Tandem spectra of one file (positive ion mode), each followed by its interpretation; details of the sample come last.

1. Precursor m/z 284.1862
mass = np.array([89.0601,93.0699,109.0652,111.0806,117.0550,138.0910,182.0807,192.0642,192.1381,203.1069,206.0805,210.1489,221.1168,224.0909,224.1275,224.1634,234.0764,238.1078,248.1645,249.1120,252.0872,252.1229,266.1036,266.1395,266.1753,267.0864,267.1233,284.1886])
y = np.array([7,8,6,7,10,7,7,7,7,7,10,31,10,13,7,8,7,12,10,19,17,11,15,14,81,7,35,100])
Precursor loses H2O to 266.1753, 2 H2O to 248.1645. Small ions: 117.0550 C5H9O3+, 111.0806 C7H11O+, 109.0652 C7H9O+, 93.0699 C7H9+, 89.0601 C4H9O2+. Observed at 3.7 min.

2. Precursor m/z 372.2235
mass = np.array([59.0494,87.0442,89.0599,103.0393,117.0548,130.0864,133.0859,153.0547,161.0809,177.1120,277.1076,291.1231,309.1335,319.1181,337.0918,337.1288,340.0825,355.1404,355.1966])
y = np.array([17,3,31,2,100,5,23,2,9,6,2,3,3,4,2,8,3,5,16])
[M+NH4]+ of C15H30O9, probably COC(=O)COCCOCCOCCOCCOCCOCCO. Likely class: Carboxylic acids and derivatives. Confidence 0.71. Observed at 3.7 min.
Peak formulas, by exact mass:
- 59.0494: C3H7O+
- 89.0599: C4H9O2+
- 117.0548: C5H9O3+
- 133.0859: C6H13O3+
- 161.0809: C7H13O4+
- 177.1120: C8H17O4+
- 355.1966: C15H31O9+
Structure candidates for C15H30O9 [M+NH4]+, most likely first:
- COC(=O)COCCOCCOCCOCCOCCOCCO: 0.71
- O=C(O)CCOCCOCCOCCOCCOCCOCCO: 0.05
- other: 0.24

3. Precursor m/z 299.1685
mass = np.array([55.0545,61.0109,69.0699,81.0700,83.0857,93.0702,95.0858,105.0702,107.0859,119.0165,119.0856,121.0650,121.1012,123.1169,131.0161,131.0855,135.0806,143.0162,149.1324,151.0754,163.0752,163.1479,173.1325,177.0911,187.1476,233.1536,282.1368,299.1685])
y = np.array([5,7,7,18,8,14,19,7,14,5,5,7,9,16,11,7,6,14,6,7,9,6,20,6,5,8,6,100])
Tentative composition C16H27O3S+. This scan alone may not settle the call. Confidence 0.74. Observed at 3.8 min.
Peak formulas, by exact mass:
- 55.0545: C4H7+
- 61.0109: C2H5S+
- 69.0699: C5H9+
- 81.0700: C6H9+
- 83.0857: C6H11+
- 93.0702: C7H9+
- 95.0858: C7H11+
- 105.0702: C8H9+
- 107.0859: C8H11+
- 119.0165: C4H7O2S+
- 119.0856: C9H11+
- 121.0650: C8H9O+
- 121.1012: C9H13+
- 123.1169: C9H15+
- 131.0161: C5H7O2S+
- 131.0855: C10H11+
- 135.0806: C9H11O+
- 143.0162: C6H7O2S+
- 149.1324: C11H17+
- 151.0754: C9H11O2+
- 163.0752: C10H11O2+
- 163.1479: C12H19+
- 173.1325: C13H17+
- 177.0911: C11H13O2+
- 187.1476: C14H19+
- 233.1536: C15H21O2+
- 299.1685: C16H27O3S+ precursor

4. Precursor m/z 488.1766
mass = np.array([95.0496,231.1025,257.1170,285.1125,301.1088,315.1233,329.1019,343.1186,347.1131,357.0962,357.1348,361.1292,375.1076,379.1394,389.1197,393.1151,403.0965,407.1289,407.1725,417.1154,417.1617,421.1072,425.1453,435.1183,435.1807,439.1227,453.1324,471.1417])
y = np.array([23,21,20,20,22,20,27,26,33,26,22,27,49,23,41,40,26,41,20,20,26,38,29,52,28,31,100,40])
Composition C21H30NO12+; not identified further. Observed at 3.8 min.

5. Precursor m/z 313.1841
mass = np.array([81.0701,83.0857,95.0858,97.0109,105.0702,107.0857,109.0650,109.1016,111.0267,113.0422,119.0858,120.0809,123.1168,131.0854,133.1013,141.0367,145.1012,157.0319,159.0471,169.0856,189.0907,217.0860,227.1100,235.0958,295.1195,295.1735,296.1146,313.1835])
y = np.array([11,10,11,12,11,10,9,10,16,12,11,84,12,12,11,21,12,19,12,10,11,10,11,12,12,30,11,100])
Precursor loses H2O to 295.1735. Small ions: 133.1013 C10H13+, 123.1168 C9H15+, 119.0858 C9H11+, 109.1016 C8H13+, 109.0650 C7H9O+, 107.0857 C8H11+, 105.0702 C8H9+, 95.0858 C7H11+, 83.0857 C6H11+, 81.0701 C6H9+. Observed at 3.8 min.

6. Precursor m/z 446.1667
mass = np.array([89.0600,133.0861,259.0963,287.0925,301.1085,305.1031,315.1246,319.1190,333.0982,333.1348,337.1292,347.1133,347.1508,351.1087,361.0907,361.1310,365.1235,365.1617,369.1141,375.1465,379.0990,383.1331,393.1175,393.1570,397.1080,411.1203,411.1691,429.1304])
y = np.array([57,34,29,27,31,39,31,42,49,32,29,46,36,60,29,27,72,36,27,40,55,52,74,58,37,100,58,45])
Tentative composition C19H28NO11+. Confidence 0.69. Observed at 3.8 min.
Peak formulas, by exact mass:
- 89.0600: C4H9O2+
- 133.0861: C6H13O3+
- 287.0925: C16H15O5+
- 301.1085: C17H17O5+
- 305.1031: C16H17O6+
- 319.1190: C17H19O6+
- 333.0982: C17H17O7+
- 333.1348: C18H21O6+
- 337.1292: C17H21O7+
- 347.1133: C18H19O7+
- 351.1087: C17H19O8+
- 361.0907: C18H17O8+
- 365.1235: C18H21O8+
- 383.1331: C18H23O9+
- 393.1175: C19H21O9+

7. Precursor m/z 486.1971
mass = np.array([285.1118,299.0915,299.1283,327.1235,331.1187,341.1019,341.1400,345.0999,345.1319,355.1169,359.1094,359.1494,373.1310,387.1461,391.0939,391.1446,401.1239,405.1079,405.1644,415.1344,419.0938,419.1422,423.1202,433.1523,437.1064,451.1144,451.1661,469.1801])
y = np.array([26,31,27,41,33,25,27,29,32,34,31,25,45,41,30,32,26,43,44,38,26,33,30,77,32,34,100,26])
Composition C22H32NO11+; not identified further. Observed at 3.9 min.

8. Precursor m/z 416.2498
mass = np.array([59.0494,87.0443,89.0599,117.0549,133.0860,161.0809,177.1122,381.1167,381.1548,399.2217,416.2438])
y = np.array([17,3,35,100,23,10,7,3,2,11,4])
[M+NH4]+ of C17H34O10; a weak lead is COC(=O)COCCOCCOCCOCCOCCOCCOCCO or something close to it. Confidence 0.52. Observed at 3.9 min.
Peak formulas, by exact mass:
- 59.0494: C3H7O+
- 89.0599: C4H9O2+
- 117.0549: C5H9O3+
- 133.0860: C6H13O3+
- 161.0809: C7H13O4+
- 177.1122: C8H17O4+
- 399.2217: C17H35O10+
Structure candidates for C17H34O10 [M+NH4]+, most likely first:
- COC(=O)COCCOCCOCCOCCOCCOCCOCCO: 0.38
- other: 0.62

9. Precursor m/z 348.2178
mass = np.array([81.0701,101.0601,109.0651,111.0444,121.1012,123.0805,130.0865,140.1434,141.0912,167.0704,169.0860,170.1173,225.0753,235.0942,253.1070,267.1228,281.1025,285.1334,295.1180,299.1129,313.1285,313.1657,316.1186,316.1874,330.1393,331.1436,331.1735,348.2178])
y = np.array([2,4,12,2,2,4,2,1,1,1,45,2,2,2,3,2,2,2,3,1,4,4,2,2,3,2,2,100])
Tentative composition C20H30NO4+. Confidence 0.75. Observed at 3.9 min.
Peak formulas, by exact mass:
- 101.0601: C5H9O2+
- 109.0651: C7H9O+
- 111.0444: C6H7O2+
- 130.0865: C6H12NO2+
- 169.0860: C9H13O3+
- 170.1173: C9H16NO2+
- 348.2178: C20H30NO4+ precursor

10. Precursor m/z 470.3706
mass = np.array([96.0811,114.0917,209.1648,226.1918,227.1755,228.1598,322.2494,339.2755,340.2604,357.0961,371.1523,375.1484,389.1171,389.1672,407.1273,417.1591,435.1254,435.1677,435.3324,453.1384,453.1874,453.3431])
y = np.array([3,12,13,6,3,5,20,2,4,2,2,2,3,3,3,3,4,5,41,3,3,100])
[M+NH4]+ of C24H44N4O4; a weak lead is O=C1CCCCCNC(=O)CCCCCNC(=O)CCCCCNC(=O)CCCCCN1 or something close to it. Confidence 0.51. Observed at 3.9 min.
Peak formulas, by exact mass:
- 114.0917: C6H12NO+
- 209.1648: C12H21N2O+
- 226.1918: C12H24N3O+
- 228.1598: C12H22NO3+
- 322.2494: C18H32N3O2+
- 435.3324: C24H43N4O3+
- 453.3431: C24H45N4O4+
Structure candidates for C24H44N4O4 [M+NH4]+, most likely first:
- O=C1CCCCCNC(=O)CCCCCNC(=O)CCCCCNC(=O)CCCCCN1: 0.27
- other: 0.73

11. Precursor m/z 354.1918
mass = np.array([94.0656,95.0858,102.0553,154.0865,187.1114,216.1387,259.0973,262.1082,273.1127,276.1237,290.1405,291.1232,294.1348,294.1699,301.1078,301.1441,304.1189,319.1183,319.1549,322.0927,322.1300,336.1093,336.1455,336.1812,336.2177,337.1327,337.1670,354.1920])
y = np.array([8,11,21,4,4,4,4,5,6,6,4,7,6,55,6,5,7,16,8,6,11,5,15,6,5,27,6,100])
Tentative composition C18H28NO6+. Confidence 0.76. Observed at 4.0 min.
Peak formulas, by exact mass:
- 94.0656: C6H8N+
- 95.0858: C7H11+
- 102.0553: C4H8NO2+
- 154.0865: C8H12NO2+
- 187.1114: C13H15O+
- 216.1387: C14H18NO+
- 259.0973: C15H15O4+
- 273.1127: C16H17O4+
- 276.1237: C15H18NO4+
- 291.1232: C16H19O5+
- 294.1348: C15H20NO5+
- 294.1699: C16H24NO4+
- 301.1441: C18H21O4+
- 319.1549: C18H23O5+
- 336.1812: C18H26NO5+
- 354.1920: C18H28NO6+ precursor

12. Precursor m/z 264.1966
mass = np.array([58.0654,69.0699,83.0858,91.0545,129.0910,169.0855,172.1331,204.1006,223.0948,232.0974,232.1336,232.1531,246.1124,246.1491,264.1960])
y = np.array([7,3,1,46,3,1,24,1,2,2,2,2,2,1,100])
Likely formula C16H26NO2 ([M]+, ion C16H26NO2+). Confidence 0.90. Observed at 4.0 min.
Peak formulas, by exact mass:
- 58.0654: C3H8N+
- 69.0699: C5H9+
- 91.0545: C7H7+
- 129.0910: C7H13O2+
- 172.1331: C9H18NO2+
- 264.1960: C16H26NO2+ precursor
Structure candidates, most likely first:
- COC(=O)CCCCC[N+](C)(C)Cc1ccccc1 as [M]+ (in silico): 0.21
- methyl 6-[benzyl(ethyl)amino]hexanoate, CCN(CCCCCC(=O)OC)Cc1ccccc1 as [M+H]+: 0.09
- other: 0.70

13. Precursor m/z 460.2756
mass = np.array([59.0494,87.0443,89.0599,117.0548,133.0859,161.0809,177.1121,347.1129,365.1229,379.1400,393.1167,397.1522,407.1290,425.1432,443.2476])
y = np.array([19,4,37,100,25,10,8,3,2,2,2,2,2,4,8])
[M+NH4]+ of C19H38O11, probably COC(=O)COCCOCCOCCOCCOCCOCCOCCOCCO. Confidence 0.72. Observed at 4.1 min.
Peak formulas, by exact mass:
- 59.0494: C3H7O+
- 89.0599: C4H9O2+
- 117.0548: C5H9O3+
- 133.0859: C6H13O3+
- 161.0809: C7H13O4+
- 177.1121: C8H17O4+
- 443.2476: C19H39O11+
Structure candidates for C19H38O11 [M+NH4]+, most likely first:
- COC(=O)COCCOCCOCCOCCOCCOCCOCCOCCO: 0.72
- O=C(O)CCOCCOCCOCCOCCOCCOCCOCCOCCO: 0.05
- other: 0.23

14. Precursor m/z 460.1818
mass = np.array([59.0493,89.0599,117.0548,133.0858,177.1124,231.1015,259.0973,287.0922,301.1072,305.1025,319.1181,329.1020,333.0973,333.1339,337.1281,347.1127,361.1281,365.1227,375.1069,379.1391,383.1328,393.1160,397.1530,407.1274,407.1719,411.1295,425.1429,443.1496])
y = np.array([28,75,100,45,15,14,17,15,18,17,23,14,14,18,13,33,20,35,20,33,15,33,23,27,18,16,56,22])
Likely formula C20H26O11 ([M+NH4]+, ion C20H30NO11+). Confidence 0.76. Observed at 4.2 min.
Peak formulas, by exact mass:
- 59.0493: C3H7O+
- 89.0599: C4H9O2+
- 117.0548: C5H9O3+
- 133.0858: C6H13O3+
- 177.1124: C8H17O4+
- 231.1015: C14H15O3+
- 301.1072: C17H17O5+
- 319.1181: C17H19O6+
- 329.1020: C18H17O6+
- 333.0973: C17H17O7+
- 333.1339: C18H21O6+
- 337.1281: C17H21O7+
- 347.1127: C18H19O7+
- 361.1281: C19H21O7+
- 365.1227: C18H21O8+
- 375.1069: C19H19O8+
- 379.1391: C19H23O8+
- 383.1328: C18H23O9+
- 411.1295: C19H23O10+
- 425.1429: C20H25O10+

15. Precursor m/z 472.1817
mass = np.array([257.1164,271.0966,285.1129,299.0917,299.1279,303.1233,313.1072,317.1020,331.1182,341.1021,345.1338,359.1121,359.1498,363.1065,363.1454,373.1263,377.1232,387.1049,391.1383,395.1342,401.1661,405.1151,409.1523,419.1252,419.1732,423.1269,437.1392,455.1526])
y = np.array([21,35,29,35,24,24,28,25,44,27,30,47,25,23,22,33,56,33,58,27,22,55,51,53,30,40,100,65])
Likely formula C21H26O11 ([M+NH4]+, ion C21H30NO11+). This scan alone may not settle the call. Confidence 0.91. Observed at 4.2 min.
Peak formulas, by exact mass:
- 257.1164: C16H17O3+
- 299.1279: C18H19O4+
- 303.1233: C17H19O5+
- 313.1072: C18H17O5+
- 331.1182: C18H19O6+
- 341.1021: C19H17O6+
- 345.1338: C19H21O6+
- 359.1121: C19H19O7+
- 359.1498: C20H23O6+
- 363.1065: C18H19O8+
- 363.1454: C19H23O7+
- 377.1232: C19H21O8+
- 391.1383: C20H23O8+
- 395.1342: C19H23O9+

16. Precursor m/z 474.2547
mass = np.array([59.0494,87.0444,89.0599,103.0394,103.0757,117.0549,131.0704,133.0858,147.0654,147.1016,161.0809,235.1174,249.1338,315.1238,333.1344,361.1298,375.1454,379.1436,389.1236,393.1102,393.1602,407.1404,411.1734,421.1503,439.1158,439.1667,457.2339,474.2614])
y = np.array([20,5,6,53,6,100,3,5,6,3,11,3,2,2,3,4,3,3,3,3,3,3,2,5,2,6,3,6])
[M+NH4]+ of C19H36O12; best candidate, uncertain: COC(=O)COCCOCCOCCOCCOCCOCCOCCOCC(=O)O. Confidence 0.70. Observed at 4.2 min.
Peak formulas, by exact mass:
- 59.0494: C3H7O+
- 87.0444: C4H7O2+
- 89.0599: C4H9O2+
- 103.0394: C4H7O3+
- 103.0757: C5H11O2+
- 117.0549: C5H9O3+
- 133.0858: C6H13O3+
- 147.0654: C6H11O4+
- 161.0809: C7H13O4+
Structure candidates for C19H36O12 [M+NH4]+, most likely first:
- COC(=O)COCCOCCOCCOCCOCCOCCOCCOCC(=O)O: 0.70
- other: 0.30

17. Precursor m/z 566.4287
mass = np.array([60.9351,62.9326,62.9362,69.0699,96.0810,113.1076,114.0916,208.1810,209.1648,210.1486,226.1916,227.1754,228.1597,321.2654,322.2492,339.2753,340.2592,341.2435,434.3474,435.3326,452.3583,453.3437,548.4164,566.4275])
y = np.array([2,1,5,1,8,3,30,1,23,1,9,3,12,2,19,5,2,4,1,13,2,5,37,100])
[M+H]+ of C30H55N5O5; best candidate, uncertain: O=C1CCCCCNC(=O)CCCCCNC(=O)CCCCCNC(=O)CCCCCNC(=O)CCCCCN1. Confidence 0.58. Observed at 4.3 min.
Peak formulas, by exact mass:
- 96.0810: C6H10N+
- 113.1076: C6H13N2+
- 114.0916: C6H12NO+
- 209.1648: C12H21N2O+
- 226.1916: C12H24N3O+
- 227.1754: C12H23N2O2+
- 228.1597: C12H22NO3+
- 322.2492: C18H32N3O2+
- 339.2753: C18H35N4O2+
- 340.2592: C18H34N3O3+
- 341.2435: C18H33N2O4+
- 435.3326: C24H43N4O3+
- 452.3583: C24H46N5O3+
- 453.3437: C24H45N4O4+
- 548.4164: C30H54N5O4+
- 566.4275: C30H56N5O5+ precursor
Structure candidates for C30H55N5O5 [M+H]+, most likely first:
- O=C1CCCCCNC(=O)CCCCCNC(=O)CCCCCNC(=O)CCCCCNC(=O)CCCCCN1: 0.58
- other: 0.42

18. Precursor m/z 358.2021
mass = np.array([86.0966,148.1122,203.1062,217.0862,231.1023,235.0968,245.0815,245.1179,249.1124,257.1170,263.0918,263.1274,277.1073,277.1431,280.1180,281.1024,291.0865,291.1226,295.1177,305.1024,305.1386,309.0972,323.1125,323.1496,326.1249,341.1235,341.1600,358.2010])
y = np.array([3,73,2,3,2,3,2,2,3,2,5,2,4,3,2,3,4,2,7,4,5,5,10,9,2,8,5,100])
Small ions: 148.1122 C10H14N+. Ranked ion formulas (unconfirmed): C21H28NO4+ (score 0.09, explains 36%). Observed at 4.3 min.

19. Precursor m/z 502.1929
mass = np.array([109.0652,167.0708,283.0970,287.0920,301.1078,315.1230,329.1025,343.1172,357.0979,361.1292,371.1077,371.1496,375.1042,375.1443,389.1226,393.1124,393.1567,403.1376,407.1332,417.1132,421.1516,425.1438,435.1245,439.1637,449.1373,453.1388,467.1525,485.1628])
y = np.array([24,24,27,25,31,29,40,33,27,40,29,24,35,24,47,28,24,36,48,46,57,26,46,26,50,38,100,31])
Composition C22H32NO12+; not identified further. Confidence 1.00. Observed at 4.3 min.
Peak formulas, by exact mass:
- 109.0652: C7H9O+
- 167.0708: C9H11O3+
- 343.1172: C19H19O6+
- 357.0979: C19H17O7+
- 361.1292: C19H21O7+
- 371.1496: C21H23O6+
- 375.1443: C20H23O7+
- 389.1226: C20H21O8+
- 393.1567: C20H25O8+
- 403.1376: C21H23O8+
- 407.1332: C20H23O9+
- 421.1516: C21H25O9+
- 425.1438: C20H25O10+
- 453.1388: C21H25O11+

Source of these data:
Listed for the study as a whole: environmental samples, Synechococcus
MS platform: Q Exactive
Material: marine DOM extract with 5 ug/mL algae extract added
Method: positive mode, Q Exactive, MS2 DDA
Project: DOM LCMS Interlab Ring Trial - Lab 2
Tags: Interlab DOM LCMS ring trial
